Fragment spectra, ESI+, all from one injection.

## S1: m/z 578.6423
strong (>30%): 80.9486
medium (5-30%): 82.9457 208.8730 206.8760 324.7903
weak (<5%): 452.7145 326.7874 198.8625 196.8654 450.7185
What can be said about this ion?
Likely inorganic or metal-containing ion. Observed at 44 s.

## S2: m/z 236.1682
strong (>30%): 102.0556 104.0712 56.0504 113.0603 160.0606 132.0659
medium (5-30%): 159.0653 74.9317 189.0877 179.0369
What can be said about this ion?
Low-mass fragments fit 104.0712 C4H10NO2+. Formula: undetermined. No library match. Observed at 39 s.

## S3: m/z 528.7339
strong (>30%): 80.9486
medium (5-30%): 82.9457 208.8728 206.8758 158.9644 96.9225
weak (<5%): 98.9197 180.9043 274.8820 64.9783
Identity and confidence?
Likely inorganic or metal-containing ion. Observed at 44 s.

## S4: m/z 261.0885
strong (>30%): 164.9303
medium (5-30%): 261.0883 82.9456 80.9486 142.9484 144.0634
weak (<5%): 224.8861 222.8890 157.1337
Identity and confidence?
Composition C8H18N2NaO4S+; not identified further. Another ion of the same compound would help confirm this. Some main peaks are unassigned, so the spectrum may be mixed. Observed at 41 s.

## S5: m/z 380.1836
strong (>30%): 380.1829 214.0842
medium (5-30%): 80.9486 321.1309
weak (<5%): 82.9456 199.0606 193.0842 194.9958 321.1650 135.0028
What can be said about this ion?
[M+Na]+ of C21H27NO4; best candidate, uncertain: Laudanosine, COc1ccc(CC2c3cc(OC)c(OC)cc3CCN2C)cc1OC. A better scan would help confirm this. Observed at 47 s.
Structure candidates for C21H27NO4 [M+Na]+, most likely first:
  Laudanosine, COc1ccc(CC2c3cc(OC)c(OC)cc3CCN2C)cc1OC 0.63
  COc1cc2c(cc1OC)C(Cc1cccc(OC)c1OC)N(C)CC2 0.04
  something else 0.33
Assigned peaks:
  380.1829 precursor
  214.0842 C11H13NNaO2+
  193.0842 C9H14NaO3+

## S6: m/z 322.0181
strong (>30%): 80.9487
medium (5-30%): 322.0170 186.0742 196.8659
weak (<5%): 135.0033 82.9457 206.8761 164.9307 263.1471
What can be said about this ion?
Likely inorganic or metal-containing ion. Observed at 46 s.

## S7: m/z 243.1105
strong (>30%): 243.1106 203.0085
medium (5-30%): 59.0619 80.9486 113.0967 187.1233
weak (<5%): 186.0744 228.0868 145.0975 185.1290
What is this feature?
Low-mass fragments fit 145.0975 C6H13N2O2+, 113.0967 C7H13O+. Formula: undetermined. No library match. Observed at 46 s.

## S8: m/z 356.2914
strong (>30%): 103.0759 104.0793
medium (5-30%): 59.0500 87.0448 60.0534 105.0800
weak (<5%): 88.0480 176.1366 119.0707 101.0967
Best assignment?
Low-mass fragments fit 103.0759 C5H11O2+, 87.0448 C4H7O2+, 59.0500 C3H7O+. Formula: undetermined. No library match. Observed at 10 s.

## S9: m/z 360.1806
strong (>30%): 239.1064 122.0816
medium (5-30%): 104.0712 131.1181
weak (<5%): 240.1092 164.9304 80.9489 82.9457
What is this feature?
Low-mass fragments fit 131.1181 C6H15N2O+, 122.0816 C4H12NO3+, 104.0712 C4H10NO2+. Formula: undetermined. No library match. Observed at 40 s.

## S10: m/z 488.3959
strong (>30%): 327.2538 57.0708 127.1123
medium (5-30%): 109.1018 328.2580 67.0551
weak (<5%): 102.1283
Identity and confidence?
Tentative composition C27H54NO6+. Observed at 32 s.
Assigned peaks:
  327.2538 C19H35O4+
  127.1123 C8H15O+
  109.1018 C8H13+
  67.0551 C5H7+
  57.0708 C4H9+

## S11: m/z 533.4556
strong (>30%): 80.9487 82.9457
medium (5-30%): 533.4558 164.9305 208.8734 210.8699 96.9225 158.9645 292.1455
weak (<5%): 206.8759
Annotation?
Tentative composition C32H62NaO4+. Another ion of the same compound would help confirm this. Some main peaks are unassigned, so the spectrum may be mixed. Observed at 43 s.

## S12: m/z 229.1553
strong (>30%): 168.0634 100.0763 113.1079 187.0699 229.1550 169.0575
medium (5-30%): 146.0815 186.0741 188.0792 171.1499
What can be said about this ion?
Tentative composition C11H21N2O3+. A better scan would help confirm this. Observed at 42 s.

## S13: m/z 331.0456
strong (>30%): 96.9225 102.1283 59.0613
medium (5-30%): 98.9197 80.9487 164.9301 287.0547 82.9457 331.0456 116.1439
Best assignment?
Likely inorganic or metal-containing ion. Observed at 41 s.

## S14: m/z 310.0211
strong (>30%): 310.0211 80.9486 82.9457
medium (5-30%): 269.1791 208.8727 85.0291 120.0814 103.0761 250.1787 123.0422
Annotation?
Low-mass fragments fit 103.0761 C5H11O2+, 85.0291 C4H5O2+. Formula: undetermined. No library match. Observed at 48 s.

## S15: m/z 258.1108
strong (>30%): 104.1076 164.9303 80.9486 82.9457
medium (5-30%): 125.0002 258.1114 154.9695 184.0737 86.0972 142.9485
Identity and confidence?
Composition C8H21NO6P+; not identified further. Some main peaks are unassigned, so the spectrum may be mixed. Observed at 40 s.

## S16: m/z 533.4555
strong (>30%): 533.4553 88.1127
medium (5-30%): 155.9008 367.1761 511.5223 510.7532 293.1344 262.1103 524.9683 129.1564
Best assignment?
Composition C32H62NaO4+; not identified further. Another ion of the same compound would help confirm this. Observed at 18 s.

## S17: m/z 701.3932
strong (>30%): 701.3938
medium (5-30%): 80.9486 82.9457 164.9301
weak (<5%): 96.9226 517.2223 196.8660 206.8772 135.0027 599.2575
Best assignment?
Tentative composition C30H62NaO16+. Another ion of the same compound would help confirm this. Observed at 45 s.

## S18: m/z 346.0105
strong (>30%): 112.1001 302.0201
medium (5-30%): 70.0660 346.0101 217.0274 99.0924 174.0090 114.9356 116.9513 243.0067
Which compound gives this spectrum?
Low-mass fragments fit 99.0924 C5H11N2+, 70.0660 C4H8N+. Commonly read as 70.0660 (proline immonium), though other structures fit. Formula: undetermined. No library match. Observed at 39 s.

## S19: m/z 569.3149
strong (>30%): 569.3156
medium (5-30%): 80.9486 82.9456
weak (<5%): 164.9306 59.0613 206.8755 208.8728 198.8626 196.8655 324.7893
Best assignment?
Tentative composition C24H50NaO13+. Another ion of the same compound would help confirm this. Observed at 44 s.

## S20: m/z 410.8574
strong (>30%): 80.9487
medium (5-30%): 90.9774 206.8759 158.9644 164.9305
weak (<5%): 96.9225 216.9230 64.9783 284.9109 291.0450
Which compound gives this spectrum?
Likely inorganic or metal-containing ion. Observed at 42 s.

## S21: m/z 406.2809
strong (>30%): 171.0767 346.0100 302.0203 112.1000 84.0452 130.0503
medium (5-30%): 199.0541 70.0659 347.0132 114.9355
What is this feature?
Tentative composition C20H40NO7+. A better scan would help confirm this. Some main peaks are unassigned, so the spectrum may be mixed. Observed at 39 s.

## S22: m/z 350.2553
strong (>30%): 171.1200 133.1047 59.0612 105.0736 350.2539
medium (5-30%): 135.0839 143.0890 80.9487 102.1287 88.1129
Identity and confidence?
Low-mass fragments fit 102.1287 C6H16N+, 88.1129 C5H14N+, 59.0612 C2H7N2+. Formula: undetermined. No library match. Observed at 9 s.

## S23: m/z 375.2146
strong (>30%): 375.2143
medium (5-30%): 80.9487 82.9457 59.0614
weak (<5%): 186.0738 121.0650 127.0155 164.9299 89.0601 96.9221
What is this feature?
Tentative composition C20H32NaO5+. A better scan would help confirm this. Observed at 48 s.

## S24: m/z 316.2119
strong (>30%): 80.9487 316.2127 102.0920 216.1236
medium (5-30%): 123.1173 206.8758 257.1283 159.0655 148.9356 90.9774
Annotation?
Tentative composition C16H30NO5+. Observed at 45 s.

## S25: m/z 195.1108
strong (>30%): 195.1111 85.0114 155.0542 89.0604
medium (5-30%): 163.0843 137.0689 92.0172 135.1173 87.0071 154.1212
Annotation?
Precursor loses CH4O to 163.0843. Low-mass fragments fit 89.0604 C4H9O2+. Commonly read as 89.0604 (polyethylene glycol unit), though other structures fit. Formula: undetermined. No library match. Observed at 48 s.

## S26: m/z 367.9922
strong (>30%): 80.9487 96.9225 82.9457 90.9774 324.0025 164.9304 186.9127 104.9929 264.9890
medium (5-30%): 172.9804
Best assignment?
Likely inorganic or metal-containing ion. Observed at 41 s.

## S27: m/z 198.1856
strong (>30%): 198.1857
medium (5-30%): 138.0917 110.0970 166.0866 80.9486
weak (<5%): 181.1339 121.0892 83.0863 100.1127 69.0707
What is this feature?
Tentative composition C12H24NO+. Observed at 47 s.

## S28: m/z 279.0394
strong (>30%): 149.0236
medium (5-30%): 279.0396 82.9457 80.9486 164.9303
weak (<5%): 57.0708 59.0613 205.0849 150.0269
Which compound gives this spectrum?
Formula: undetermined. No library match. Observed at 47 s.

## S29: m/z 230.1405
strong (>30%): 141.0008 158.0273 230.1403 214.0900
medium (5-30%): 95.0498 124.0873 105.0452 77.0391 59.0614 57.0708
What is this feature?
Tentative composition C12H16N5+. The call may need more than this one scan. Some main peaks are unassigned, so the spectrum may be mixed. Observed at 8 s.

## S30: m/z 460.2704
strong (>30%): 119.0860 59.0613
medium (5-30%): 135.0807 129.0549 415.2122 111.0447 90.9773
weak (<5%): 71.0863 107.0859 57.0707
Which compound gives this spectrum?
Low-mass fragments fit 135.0807 C9H11O+, 129.0549 C6H9O3+, 119.0860 C9H11+, 111.0447 C6H7O2+. Formula: undetermined. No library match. Observed at 9 s.

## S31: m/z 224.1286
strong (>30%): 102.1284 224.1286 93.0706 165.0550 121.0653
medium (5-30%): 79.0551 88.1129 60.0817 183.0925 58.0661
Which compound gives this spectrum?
Composition C12H18NO3+; not identified further. Observed at 7 s.
Assigned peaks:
  224.1286 precursor
  165.0550 C9H9O3+ loss of C3H9N
  121.0653 C8H9O+
  93.0706 C7H9+
  88.1129 C5H14N+
  79.0551 C6H7+
  60.0817 C3H10N+
  58.0661 C3H8N+

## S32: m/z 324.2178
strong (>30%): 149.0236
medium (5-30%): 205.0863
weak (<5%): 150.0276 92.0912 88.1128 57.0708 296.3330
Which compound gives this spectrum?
Tentatively 2-O-(3-methylbutyl) 1-O-pentyl benzene-1,2-dicarboxylate, CCCCCOC(=O)c1ccccc1C(=O)OCCC(C)C or a related isomer (C18H26O4, [M+NH4]+). Observed at 15 s.
Assigned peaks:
  149.0236 C8H5O3+

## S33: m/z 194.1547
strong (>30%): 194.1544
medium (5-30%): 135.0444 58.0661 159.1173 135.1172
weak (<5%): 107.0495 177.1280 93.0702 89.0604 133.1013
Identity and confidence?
Likely formula C12H19NO ([M+H]+, ion C12H20NO+). Observed at 26 s.

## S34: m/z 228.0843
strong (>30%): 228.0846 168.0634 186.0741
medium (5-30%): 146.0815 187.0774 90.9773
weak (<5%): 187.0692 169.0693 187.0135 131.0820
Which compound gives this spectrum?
Precursor loses C2H2O to 186.0741, C2H4O2 to 168.0634. Low-mass fragments fit 146.0815 C6H12NO3+. Formula candidates: C8H15NNaO5+ 0.12. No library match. Observed at 45 s.

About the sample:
Organism or sample type: Homo sapiens
Material: plasma
Extract: chloroform/methanol (2:1)
Method: positive mode (ESI+)
Dataset: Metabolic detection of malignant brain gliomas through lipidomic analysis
Tags: Malignant brain gliomas, Lipidomics
